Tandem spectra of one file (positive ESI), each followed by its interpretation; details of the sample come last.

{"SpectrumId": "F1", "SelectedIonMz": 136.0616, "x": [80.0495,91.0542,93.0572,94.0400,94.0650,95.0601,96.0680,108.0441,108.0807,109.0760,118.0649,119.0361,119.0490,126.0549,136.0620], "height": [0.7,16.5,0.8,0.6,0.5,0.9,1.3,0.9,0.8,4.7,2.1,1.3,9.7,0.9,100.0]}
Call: Tentative composition C5H6N5+. Retention time: 23 s.

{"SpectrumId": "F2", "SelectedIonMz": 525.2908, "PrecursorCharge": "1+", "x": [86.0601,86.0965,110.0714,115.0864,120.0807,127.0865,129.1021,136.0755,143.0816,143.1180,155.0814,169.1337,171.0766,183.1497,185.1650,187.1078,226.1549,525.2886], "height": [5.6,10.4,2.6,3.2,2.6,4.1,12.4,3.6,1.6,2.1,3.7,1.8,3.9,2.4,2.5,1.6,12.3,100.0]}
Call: Ranked ion formulas (unconfirmed): C25H41N4O8+ 0.12. Fragments with one fitting formula: 155.0814 C7H11N2O2+, 129.1021 C6H13N2O+, 127.0865 C6H11N2O+, 86.0965 C5H12N+, 86.0601 C4H8NO+. Retention time: 133 s.

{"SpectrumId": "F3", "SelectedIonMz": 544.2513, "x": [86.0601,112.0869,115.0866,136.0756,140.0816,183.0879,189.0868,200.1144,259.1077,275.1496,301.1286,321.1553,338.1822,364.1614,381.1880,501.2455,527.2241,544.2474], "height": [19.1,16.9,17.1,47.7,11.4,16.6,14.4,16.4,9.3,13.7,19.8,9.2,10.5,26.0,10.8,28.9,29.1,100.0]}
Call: Ranked ion formulas (unconfirmed): C22H35FN7O8+ 0.35; C21H42N3O11S+ 0.13; C24H38N3O11+ 0.12. Precursor loses NH3 to 527.2241, HNCO to 501.2455. Fragments with one fitting formula: 140.0816 C6H10N3O+, 136.0756 C8H10NO+, 115.0866 C5H11N2O+, 112.0869 C5H10N3+, 86.0601 C4H8NO+. Retention time: 101 s.

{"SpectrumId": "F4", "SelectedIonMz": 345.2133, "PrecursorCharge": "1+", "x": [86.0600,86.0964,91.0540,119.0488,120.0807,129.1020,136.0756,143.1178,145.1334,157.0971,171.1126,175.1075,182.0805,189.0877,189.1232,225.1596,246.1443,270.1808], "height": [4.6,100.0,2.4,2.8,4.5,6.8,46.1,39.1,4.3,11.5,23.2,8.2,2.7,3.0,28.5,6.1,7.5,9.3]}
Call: Fragments: 143.1178 C7H15N2O+, 136.0756 C8H10NO+, 86.0964 C5H12N+. Ion C15H29N4O5+, likely [M+H]+ of C15H28N4O5; structure open. Retention time: 90 s.

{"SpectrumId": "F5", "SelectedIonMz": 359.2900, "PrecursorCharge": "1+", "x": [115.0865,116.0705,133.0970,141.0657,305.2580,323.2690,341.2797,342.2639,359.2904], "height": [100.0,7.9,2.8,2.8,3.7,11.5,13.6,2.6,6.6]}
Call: Likely 3-hydroxytetradecanoyl ornithine, CCCCCCCCCCCC(O)CC(=O)NC(CCCN)C(=O)O or a close isomer (C19H38N2O4, [M+H]+). Retention time: 232 s.
Ranked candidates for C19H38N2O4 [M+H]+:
  0.72 3-hydroxytetradecanoyl ornithine, CCCCCCCCCCCC(O)CC(=O)NC(CCCN)C(=O)O
  0.28 other

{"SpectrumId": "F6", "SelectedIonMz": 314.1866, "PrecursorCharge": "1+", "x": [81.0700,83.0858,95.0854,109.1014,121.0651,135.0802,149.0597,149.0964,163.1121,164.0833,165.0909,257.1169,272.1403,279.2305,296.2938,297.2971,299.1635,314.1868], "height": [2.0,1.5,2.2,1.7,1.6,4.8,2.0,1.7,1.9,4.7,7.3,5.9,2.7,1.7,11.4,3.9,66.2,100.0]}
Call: Ranked ion formulas (unconfirmed): C18H24N3O2+ 0.10. Retention time: 299 s.

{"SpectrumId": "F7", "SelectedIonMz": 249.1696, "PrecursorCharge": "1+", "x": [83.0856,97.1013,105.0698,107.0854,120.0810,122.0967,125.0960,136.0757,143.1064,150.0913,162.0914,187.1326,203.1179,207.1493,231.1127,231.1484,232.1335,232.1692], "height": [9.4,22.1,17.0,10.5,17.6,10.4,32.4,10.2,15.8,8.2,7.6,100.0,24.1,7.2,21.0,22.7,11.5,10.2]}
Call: Ranked ion formulas (unconfirmed): C12H25O5+ 0.13. Fragments with one fitting formula: 136.0757 C8H10NO+, 122.0967 C8H12N+, 120.0810 C8H10N+, 97.1013 C7H13+, 83.0856 C6H11+. Retention time: 151 s.

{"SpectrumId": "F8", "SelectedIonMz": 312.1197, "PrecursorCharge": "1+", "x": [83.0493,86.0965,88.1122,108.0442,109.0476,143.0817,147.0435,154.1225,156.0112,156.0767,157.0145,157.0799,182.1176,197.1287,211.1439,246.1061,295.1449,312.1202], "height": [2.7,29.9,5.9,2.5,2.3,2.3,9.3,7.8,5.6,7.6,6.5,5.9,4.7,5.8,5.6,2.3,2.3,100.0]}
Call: Tentative composition C16H19NNaO4+. This ion alone may not settle the call. Retention time: 180 s.

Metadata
Species: Homo sapiens
Instrument: Q Exactive
Run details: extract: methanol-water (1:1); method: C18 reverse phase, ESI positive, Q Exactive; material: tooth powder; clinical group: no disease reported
Dataset: phase2 1000 teeth
Tags: Teeth, Stains
